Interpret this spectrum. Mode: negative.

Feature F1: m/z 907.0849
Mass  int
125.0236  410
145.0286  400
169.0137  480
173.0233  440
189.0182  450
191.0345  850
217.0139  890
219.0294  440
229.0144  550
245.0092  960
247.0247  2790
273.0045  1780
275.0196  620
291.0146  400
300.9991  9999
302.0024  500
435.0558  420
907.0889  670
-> [M-H]- of C40H28O25; a weak lead is O=C(OC1OC2COC(=O)c3cc(O)c(O)c(O)c3-c3c(cc(O)c(O)c3O)C(=O)OC(C2O)C1OC(=O)C1CC(=O)c2oc(=O)c3cc(O)c(O)c(O)c3c21)c1cc(O)c(O)c(O)c1 or something close to it. Confidence 0.52. CE 27.5.
Peaks: m/z 125.0236 C6H5O3-; m/z 169.0137 C7H5O5-; m/z 191.0345 C10H7O4-; m/z 219.0294 C11H7O5-; m/z 247.0247 C12H7O6-; m/z 275.0196 C13H7O7-; m/z 291.0146 C13H7O8-; m/z 907.0889 C40H27O25- precursor

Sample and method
Organism listed for the study: Triadica sebifera
Mass spectrometer: Q Exactive
Dataset: Reference metabolome of Triadica sebifera, several tissues, redundant spectra removed
